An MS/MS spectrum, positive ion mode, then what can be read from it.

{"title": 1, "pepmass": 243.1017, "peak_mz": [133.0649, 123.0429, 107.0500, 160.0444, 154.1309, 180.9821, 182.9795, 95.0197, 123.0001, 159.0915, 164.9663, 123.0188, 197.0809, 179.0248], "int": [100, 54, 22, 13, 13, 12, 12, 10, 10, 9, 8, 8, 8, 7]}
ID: Formula: undetermined. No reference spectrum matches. Retention 2.7 min.

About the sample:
Sample origin: Mus musculus
Mass spectrometer: maXis
Preparation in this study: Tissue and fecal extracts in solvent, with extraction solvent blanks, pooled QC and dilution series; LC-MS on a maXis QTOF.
Data set: CalTech murine model autism study
Accession: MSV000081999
